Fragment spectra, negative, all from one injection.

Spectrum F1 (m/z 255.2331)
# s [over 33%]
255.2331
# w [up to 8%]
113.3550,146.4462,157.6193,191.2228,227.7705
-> Composition C16H31O2-; not identified further. This scan alone may not settle the call. RT 713 s. Collision energy 77.

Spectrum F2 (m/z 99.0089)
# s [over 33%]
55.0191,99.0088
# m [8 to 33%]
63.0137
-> Likely formula C4H4O3 ([M-H]-, ion C4H3O3-). This scan alone may not settle the call. RT 718 s. Collision energy 77.
Peak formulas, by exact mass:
- 55.0191 C3H3O-
- 99.0088 C4H3O3- precursor
Structure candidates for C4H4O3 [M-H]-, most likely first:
- 30% Succinic anhydride, O=C1CCC(=O)O1
- 70% not listed

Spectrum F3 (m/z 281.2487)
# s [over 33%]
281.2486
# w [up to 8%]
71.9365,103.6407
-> Composition C18H33O2-; not identified further. This scan alone may not settle the call. RT 714 s. Collision energy 77.

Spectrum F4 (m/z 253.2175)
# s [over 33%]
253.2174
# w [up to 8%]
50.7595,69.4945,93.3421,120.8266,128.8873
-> Composition C16H29O2-; not identified further. This scan alone may not settle the call. RT 712 s. Collision energy 77.

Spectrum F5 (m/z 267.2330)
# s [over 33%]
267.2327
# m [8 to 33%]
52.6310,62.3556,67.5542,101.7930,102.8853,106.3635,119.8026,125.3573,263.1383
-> Tentative composition C17H31O2-. This scan alone may not settle the call. RT 715 s. Collision energy 77.

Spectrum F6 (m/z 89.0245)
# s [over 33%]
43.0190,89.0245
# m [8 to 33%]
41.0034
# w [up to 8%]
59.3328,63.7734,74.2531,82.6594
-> Composition C3H5O3-; not identified further. RT 716 s. Collision energy 77.
Peak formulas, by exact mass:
- 41.0034 C2HO-
- 43.0190 C2H3O-
- 89.0245 C3H5O3- precursor

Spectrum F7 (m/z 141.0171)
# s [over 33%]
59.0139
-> Tentative composition C4H6NaO4-. Another ion of the same compound would help confirm this. RT 718 s. Collision energy 77.
Peak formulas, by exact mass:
- 59.0139 C2H3O2-

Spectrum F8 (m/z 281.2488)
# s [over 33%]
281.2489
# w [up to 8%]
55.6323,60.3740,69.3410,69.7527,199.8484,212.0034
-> Composition C18H33O2-; not identified further. This scan alone may not settle the call. RT 717 s. Collision energy 77.

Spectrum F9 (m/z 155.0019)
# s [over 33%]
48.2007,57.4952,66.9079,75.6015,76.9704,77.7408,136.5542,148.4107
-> Composition C3H7O5S-; not identified further. This scan alone may not settle the call. Much of the strong signal is not assigned to this ion. RT 712 s. Collision energy 77.

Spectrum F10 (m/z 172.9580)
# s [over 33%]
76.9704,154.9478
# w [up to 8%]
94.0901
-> Tentative composition C2H5O5S2-. RT 713 s. Collision energy 77.
Peak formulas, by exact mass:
- 76.9704 CHO2S-
- 154.9478 C2H3O4S2-

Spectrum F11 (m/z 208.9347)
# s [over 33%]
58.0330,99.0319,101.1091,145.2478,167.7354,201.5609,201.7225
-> Tentative composition C2H6ClO5S2-. Another ion of the same compound would help confirm this. Much of the strong signal is not assigned to this ion. RT 718 s. Collision energy 77.

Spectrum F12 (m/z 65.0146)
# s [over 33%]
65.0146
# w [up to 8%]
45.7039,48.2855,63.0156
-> Composition C3HN2-; not identified further. This scan alone may not settle the call. RT 718 s. Collision energy 77.

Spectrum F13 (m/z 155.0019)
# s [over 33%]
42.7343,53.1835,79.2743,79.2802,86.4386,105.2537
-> Tentative composition C3H7O5S-. This scan alone may not settle the call. Much of the strong signal is not assigned to this ion. RT 716 s. Collision energy 77.

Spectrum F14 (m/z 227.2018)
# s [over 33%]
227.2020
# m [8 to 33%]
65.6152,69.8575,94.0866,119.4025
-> Tentative composition C14H27O2-. This scan alone may not settle the call. RT 718 s. Collision energy 77.

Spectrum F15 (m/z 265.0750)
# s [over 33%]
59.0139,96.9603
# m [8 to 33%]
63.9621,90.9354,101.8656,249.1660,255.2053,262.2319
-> Likely formula C10H18O6S ([M-H]-, ion C10H17O6S-). This scan alone may not settle the call. RT 714 s. Collision energy 77.
Peak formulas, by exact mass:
- 59.0139 C2H3O2-
- 96.9603 HO4S-

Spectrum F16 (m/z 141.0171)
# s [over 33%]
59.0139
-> Tentative composition C4H6NaO4-. Another ion of the same compound would help confirm this. RT 712 s. Collision energy 77.
Peak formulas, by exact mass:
- 59.0139 C2H3O2-

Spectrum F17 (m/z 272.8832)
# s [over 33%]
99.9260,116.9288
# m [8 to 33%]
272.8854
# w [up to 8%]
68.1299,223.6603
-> Reads as inorganic or metal-containing ion. This scan alone may not settle the call. RT 713 s. Collision energy 77.

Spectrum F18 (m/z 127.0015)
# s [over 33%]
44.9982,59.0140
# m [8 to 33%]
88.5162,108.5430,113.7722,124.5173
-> Reads as salt cluster ion (C3H4O4Na-). RT 717 s. Collision energy 77.

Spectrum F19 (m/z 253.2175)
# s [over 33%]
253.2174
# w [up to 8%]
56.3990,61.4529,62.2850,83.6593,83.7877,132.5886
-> Composition C16H29O2-; not identified further. This scan alone may not settle the call. RT 716 s. Collision energy 77.

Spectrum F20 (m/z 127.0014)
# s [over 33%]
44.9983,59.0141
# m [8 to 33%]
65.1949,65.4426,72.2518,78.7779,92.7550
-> Reads as salt cluster ion (C3H4O4Na-). RT 713 s. Collision energy 77.

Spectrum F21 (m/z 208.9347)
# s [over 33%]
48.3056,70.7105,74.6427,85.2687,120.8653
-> Tentative composition C2H6ClO5S2-. Another ion of the same compound would help confirm this. Much of the strong signal is not assigned to this ion. RT 714 s. Collision energy 77.

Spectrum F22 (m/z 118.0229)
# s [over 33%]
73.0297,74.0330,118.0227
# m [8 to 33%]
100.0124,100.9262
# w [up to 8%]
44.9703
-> Composition C4H5O4-; not identified further. What was isolated is the M+1 isotope of that ion. RT 717 s. Collision energy 77.

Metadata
Species: Escherichia coli
Mass spectrometer: Thermo Orbitrap Exploris 240
Run details: strain: clinical isolate; material: bacterial cell pellet; dose: 4x MIC; time: 2 h
Project: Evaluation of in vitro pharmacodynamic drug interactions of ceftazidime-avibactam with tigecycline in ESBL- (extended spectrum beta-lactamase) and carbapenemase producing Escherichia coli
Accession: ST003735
